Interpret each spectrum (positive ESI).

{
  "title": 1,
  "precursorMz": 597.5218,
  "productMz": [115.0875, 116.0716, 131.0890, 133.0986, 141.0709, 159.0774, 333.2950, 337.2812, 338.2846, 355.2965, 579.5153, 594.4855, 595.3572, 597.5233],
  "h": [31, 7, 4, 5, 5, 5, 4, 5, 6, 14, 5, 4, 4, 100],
  "ion": ["C5H11N2O+", "C5H10NO2+", "", "C5H13N2O2+", "C11H9+", "C6H11N2O3+", "", "", "", "C20H39N2O3+", "C35H67N2O4+", "", "", "precursor"]
}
Ion C35H69N2O5+, likely [M+H]+ of C35H68N2O5; structure open. (p = 0.98). Observed at 11.5 min.
Possible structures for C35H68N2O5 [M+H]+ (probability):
  CCCCCCCCCCCCC(CC(=O)NC(CCCN)C(=O)O)OC(=O)CCCCCCCCCCCC(C)C (in silico) 0.07
  CCCCCCCCCCCCCCC(=O)OC(CCCCCCC)CCCCCCC(=O)NC(CCCN)C(=O)O 0.06
  CCCCCCCCCCCCCCC(=O)OC(CCCCCCCCCCCC)CC(=O)NC(CCCN)C(=O)O (in silico) 0.03
  CC(C)CCCCCCCCCCCC(=O)OC(CCCCCCCCCC(C)C)CC(=O)NC(CCCN)C(=O)O (in silico) 0.03
  none of these 0.81

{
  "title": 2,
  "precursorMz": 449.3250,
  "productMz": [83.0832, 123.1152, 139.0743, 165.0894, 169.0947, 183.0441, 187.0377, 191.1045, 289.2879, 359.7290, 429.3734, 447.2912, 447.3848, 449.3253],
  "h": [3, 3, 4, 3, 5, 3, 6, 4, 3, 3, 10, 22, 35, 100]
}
Tentative composition C25H46NaO5+. This ion alone may not settle the call. Observed at 11.4 min.

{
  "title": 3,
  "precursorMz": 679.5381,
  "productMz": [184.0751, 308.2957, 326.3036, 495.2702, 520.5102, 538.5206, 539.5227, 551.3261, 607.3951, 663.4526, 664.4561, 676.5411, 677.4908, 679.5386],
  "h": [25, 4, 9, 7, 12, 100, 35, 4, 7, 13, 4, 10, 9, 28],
  "ion": ["", "C20H38NO+", "", "", "C34H66NO2+", "C34H68NO3+", "", "", "", "", "", "", "", "precursor"]
}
Tentative composition C36H76N2O7P+. (p = 0.61). Observed at 11.5 min.

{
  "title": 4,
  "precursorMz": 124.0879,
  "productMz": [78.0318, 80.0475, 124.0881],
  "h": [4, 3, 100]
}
Tentative composition C6H10N3+. This scan alone may not settle the call. Observed at 11.5 min.

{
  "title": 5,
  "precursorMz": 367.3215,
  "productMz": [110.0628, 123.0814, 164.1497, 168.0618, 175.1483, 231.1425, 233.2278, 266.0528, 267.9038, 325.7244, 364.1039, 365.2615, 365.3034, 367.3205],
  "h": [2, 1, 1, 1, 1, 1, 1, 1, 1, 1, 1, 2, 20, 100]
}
Tentative composition C21H44NaO3+. This scan alone may not settle the call. Observed at 11.2 min.

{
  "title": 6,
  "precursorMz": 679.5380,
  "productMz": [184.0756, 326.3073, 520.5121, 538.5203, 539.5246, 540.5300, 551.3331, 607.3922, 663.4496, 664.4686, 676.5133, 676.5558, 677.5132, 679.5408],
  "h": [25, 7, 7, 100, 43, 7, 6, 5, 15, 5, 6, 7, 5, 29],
  "ion": ["", "C20H40NO2+", "C34H66NO2+", "C34H68NO3+", "", "", "", "", "", "", "", "", "", "precursor"]
}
Tentative composition C36H76N2O7P+. (p = 0.61). Observed at 11.5 min.

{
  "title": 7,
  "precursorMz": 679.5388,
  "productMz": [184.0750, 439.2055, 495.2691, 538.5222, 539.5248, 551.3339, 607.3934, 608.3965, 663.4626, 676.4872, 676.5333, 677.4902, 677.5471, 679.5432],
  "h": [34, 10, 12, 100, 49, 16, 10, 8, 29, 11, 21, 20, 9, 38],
  "ion": ["C5H15NO4P+", "", "", "C34H68NO3+", "", "", "", "", "", "", "", "", "", "precursor"]
}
Tentative composition C36H76N2O7P+. (p = 0.61). Observed at 11.4 min.

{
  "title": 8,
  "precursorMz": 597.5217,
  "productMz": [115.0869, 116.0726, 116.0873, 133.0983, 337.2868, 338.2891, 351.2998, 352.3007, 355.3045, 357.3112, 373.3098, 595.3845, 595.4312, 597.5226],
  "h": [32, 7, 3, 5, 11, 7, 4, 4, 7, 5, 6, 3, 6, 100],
  "ion": ["C5H11N2O+", "", "", "C5H13N2O2+", "C20H37N2O2+", "", "C21H39N2O2+", "", "", "C20H41N2O3+", "C20H41N2O4+", "", "", "precursor"]
}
Ion C35H69N2O5+, likely [M+H]+ of C35H68N2O5; structure open. (p = 0.82). Observed at 11.6 min.
Possible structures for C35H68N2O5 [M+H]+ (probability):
  CCCCCCCCCCCCCCC(=O)OC(CCCCCCC)CCCCCCC(=O)NC(CCCN)C(=O)O 0.19
  CCCCCCCCCCCCC(=O)OC(CCCCCCCC)CCCCCCCC(=O)NC(CCCN)C(=O)O 0.10
  5-amino-2-(9-decanoyloxyicosanoylamino)pentanoic acid, CCCCCCCCCCCC(CCCCCCCC(=O)NC(CCCN)C(=O)O)OC(=O)CCCCCCCCC 0.08
  5-amino-2-(9-undecanoyloxynonadecanoylamino)pentanoic acid, CCCCCCCCCCC(=O)OC(CCCCCCCCCC)CCCCCCCC(=O)NC(CCCN)C(=O)O 0.07
  5-amino-2-(9-dodecanoyloxyoctadecanoylamino)pentanoic acid, CCCCCCCCCCCC(=O)OC(CCCCCCCCC)CCCCCCCC(=O)NC(CCCN)C(=O)O 0.06
  none of these 0.50

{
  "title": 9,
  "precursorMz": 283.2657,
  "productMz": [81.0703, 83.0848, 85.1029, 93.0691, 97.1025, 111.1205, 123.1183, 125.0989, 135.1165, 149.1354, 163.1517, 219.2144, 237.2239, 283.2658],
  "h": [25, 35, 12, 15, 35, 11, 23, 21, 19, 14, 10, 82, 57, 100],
  "ion": ["C6H9+", "C6H11+", "C6H13+", "C7H9+", "C7H13+", "", "C9H15+", "", "C10H15+", "", "", "", "C16H29O+", "precursor"]
}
The ion is C18H35O2+. (p = 1.00). Observed at 11.5 min.

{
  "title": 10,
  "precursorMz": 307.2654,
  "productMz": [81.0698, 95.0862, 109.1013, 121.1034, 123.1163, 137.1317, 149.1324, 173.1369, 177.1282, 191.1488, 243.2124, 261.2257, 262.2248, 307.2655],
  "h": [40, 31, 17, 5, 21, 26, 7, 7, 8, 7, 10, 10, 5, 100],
  "ion": ["C6H9+", "C7H11+", "C8H13+", "", "C9H15+", "", "C11H17+", "", "C12H17O+", "", "C18H27+", "", "", "precursor"]
}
Ion C20H35O2+, likely [M+H]+ of C20H34O2; structure open. Likely class: Fatty Acyls. (p = 0.90). Observed at 11.1 min.

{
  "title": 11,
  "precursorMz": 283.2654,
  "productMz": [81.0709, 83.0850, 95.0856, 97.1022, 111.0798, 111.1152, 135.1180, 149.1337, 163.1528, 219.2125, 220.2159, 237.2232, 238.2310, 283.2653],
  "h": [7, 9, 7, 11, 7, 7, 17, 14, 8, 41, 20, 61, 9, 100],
  "ion": ["C6H9+", "C6H11+", "C7H11+", "C7H13+", "C7H11O+", "", "C10H15+", "C11H17+", "", "C16H27+", "", "C16H29O+", "", "precursor"]
}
Ion C18H35O2+, likely [M+H]+ of C18H34O2; structure open. (p = 0.85). Observed at 11.5 min.

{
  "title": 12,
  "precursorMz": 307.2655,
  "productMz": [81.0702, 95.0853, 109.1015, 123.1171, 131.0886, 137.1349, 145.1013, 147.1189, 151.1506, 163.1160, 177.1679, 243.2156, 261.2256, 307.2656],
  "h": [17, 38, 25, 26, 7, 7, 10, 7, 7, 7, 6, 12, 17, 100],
  "ion": ["C6H9+", "C7H11+", "C8H13+", "C9H15+", "", "", "C11H13+", "C11H15+", "", "", "", "", "", "precursor"]
}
The ion is C20H35O2+. This scan alone may not settle the call. (p = 0.97). Observed at 11.1 min.

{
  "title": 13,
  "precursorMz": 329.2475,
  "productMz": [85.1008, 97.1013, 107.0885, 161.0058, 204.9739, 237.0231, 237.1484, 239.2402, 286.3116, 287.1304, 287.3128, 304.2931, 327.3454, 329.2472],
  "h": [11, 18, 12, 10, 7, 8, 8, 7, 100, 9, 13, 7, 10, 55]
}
Tentative composition C20H34NaO2+. This ion alone may not settle the call. Much of the strong signal is not assigned to this ion. Observed at 11.2 min.

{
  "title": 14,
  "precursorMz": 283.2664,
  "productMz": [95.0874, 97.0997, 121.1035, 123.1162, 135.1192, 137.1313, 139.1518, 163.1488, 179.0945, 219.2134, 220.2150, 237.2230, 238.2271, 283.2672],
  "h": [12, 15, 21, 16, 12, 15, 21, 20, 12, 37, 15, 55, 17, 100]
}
Tentative composition C18H35O2+. This scan alone may not settle the call. Observed at 11.4 min.

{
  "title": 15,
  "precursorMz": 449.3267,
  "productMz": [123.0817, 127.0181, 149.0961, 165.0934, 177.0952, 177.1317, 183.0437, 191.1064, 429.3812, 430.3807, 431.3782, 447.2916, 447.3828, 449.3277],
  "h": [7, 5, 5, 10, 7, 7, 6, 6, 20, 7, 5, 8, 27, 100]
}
Tentative composition C25H46NaO5+. This ion alone may not settle the call. Observed at 11.4 min.

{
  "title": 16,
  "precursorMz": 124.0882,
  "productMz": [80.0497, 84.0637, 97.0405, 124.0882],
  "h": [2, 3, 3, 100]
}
Tentative composition C6H10N3+. This scan alone may not settle the call. Observed at 11.6 min.

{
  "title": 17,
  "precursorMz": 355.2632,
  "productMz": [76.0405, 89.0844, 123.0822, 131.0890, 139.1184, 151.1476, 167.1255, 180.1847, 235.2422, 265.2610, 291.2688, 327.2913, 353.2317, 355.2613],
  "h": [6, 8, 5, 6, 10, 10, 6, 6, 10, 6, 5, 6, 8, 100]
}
Tentative composition C22H36NaO2+. This scan alone may not settle the call. Observed at 11.5 min.

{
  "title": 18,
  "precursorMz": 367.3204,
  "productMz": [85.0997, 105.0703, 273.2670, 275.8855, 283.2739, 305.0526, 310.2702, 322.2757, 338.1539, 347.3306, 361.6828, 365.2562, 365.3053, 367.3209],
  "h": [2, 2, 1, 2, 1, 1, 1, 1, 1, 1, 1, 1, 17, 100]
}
Tentative composition C21H44NaO3+. This scan alone may not settle the call. Observed at 11.2 min.

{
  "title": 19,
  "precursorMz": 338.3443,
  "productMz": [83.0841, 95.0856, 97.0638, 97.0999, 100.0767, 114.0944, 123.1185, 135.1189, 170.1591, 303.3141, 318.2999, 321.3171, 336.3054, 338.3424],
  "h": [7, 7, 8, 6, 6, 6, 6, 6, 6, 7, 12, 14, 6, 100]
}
Tentative composition C22H44NO+. Observed at 11.5 min.

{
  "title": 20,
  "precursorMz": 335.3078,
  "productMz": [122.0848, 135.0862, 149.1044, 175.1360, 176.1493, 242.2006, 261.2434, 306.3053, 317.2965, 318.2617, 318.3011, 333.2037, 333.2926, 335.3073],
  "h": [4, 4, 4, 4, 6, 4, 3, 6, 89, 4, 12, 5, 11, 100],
  "ion": ["", "", "", "", "", "", "", "", "C21H37N2+", "", "", "", "", "precursor"]
}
Tentative composition C21H39N2O+. (p = 0.62). Observed at 11.3 min.

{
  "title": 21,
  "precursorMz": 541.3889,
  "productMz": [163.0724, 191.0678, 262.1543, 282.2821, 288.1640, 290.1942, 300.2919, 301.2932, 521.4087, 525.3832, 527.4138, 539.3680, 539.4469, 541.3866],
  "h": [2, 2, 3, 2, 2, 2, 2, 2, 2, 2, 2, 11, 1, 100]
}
Tentative composition C32H54NaO5+. This ion alone may not settle the call. Observed at 11.2 min.

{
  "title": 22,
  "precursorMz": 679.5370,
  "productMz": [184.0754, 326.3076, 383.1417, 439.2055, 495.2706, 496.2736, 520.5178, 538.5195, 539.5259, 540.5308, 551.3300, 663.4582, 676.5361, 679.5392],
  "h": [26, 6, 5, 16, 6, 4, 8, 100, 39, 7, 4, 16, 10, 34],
  "ion": ["", "C20H40NO2+", "", "", "", "", "", "C34H68NO3+", "", "", "", "", "", "precursor"]
}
Tentative composition C36H76N2O7P+. (p = 0.61). Observed at 11.5 min.

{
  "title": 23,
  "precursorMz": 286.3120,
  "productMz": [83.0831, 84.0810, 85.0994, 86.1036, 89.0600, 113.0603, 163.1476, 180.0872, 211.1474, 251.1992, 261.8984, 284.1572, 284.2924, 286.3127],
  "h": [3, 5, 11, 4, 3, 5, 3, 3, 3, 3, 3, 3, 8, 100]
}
Tentative composition C18H40NO+. This scan alone may not settle the call. Observed at 11.3 min.

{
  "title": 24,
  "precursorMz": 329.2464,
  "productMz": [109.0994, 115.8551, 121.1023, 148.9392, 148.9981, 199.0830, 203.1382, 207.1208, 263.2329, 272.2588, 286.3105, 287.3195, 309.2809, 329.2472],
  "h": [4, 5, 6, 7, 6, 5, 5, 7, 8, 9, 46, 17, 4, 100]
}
Tentative composition C20H34NaO2+. This ion alone may not settle the call. Observed at 11.1 min.

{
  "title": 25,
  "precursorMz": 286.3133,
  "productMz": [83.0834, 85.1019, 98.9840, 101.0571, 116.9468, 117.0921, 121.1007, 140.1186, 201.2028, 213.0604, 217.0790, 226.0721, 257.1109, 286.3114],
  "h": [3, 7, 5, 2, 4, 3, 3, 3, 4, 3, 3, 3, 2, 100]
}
Tentative composition C18H40NO+. This scan alone may not settle the call. Observed at 11.3 min.

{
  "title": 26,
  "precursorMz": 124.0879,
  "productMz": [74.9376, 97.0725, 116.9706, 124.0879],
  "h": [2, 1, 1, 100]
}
Tentative composition C6H10N3+. This scan alone may not settle the call. Observed at 11.4 min.

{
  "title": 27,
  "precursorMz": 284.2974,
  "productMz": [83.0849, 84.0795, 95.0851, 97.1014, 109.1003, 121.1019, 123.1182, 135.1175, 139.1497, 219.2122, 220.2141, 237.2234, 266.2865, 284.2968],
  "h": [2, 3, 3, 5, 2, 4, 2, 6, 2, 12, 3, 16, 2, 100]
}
Ion C18H38NO+, likely [M+H]+ of C18H37NO; structure open. Observed at 11.6 min.

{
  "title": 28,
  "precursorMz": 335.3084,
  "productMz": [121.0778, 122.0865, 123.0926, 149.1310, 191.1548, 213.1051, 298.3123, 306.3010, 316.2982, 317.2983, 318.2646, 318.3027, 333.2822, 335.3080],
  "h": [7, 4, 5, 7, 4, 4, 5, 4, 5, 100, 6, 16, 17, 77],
  "ion": ["C7H9N2+", "", "C7H11N2+", "", "", "", "", "", "", "C21H37N2+", "", "", "", "precursor"]
}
Tentative composition C21H39N2O+. This scan alone may not settle the call. (p = 0.81). Observed at 11.4 min.

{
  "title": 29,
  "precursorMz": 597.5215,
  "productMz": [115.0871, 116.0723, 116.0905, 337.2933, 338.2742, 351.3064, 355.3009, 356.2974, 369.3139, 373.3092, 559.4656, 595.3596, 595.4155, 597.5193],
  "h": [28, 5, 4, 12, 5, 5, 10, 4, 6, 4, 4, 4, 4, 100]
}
[M+H]+ of C35H68N2O5; probably CCCCCCCCCCCCCCC(=O)OC(CCCCCCC)CCCCCCC(=O)NC(CCCN)C(=O)O or a near isomer. Observed at 11.5 min.

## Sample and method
Source: Mus musculus
Mass spectrometer: maXis
Preparation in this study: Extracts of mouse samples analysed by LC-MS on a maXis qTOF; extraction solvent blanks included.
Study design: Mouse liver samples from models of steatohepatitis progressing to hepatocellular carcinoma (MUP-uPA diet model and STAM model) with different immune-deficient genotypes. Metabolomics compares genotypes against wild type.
Genotype: Cd8a knockout
Model: MUP-uPA
Study: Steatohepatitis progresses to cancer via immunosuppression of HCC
Keywords: HCC, NAFLD, NASH
